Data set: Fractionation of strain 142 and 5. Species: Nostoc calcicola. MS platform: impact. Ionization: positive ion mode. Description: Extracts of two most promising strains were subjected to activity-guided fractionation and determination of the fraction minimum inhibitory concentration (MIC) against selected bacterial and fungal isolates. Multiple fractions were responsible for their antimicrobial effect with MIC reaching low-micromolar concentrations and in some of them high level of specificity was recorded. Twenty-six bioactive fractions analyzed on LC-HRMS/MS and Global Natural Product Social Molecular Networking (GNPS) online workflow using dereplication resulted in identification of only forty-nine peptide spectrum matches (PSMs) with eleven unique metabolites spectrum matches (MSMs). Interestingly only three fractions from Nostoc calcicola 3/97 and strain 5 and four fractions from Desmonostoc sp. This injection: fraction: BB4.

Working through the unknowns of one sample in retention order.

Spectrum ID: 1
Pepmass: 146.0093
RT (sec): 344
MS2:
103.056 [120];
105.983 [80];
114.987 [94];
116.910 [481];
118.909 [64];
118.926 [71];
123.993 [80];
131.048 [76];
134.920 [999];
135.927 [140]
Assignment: Likely inorganic or metal-containing ion. Estimated probability 0.80.

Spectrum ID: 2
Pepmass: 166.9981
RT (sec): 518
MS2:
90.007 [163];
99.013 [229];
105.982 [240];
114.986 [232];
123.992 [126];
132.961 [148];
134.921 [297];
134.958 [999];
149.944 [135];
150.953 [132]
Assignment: Likely inorganic or metal-containing ion. Estimated probability 0.80.

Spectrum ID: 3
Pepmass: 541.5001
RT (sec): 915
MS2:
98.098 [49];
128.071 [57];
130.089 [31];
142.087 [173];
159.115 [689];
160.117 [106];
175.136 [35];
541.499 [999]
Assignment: Ranked ion formulas (unconfirmed): C32H65N2O4+ (score 0.53, explains 86%). Assuming C32H65N2O4+: fragments: 159.115 C7H15N2O2+, 142.087 C7H12NO2+, 130.089 C6H12NO2+, 128.071 C6H10NO2+, 98.098 C6H12N+.

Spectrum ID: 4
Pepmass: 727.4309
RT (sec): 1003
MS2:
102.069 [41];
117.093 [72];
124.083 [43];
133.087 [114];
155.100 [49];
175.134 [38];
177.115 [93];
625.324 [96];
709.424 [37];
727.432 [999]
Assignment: Losses from the precursor: H2O to 709.424.

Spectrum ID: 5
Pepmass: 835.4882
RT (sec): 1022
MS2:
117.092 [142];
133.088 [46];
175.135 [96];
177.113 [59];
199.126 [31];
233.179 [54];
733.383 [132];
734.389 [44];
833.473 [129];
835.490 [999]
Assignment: Unknown.

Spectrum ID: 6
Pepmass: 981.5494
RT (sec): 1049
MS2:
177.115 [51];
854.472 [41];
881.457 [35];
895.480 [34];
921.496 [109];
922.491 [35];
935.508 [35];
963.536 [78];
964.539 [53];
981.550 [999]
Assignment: Losses from the precursor: H2O to 963.536, C2H6O to 935.508.

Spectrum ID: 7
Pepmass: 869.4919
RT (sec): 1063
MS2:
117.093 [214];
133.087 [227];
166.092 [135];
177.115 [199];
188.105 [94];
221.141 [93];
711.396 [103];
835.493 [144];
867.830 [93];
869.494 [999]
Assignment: No confident match or formula.

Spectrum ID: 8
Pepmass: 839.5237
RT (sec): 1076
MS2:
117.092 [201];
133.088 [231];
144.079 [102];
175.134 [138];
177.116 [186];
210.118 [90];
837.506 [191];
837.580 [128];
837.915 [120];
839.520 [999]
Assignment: Unknown.
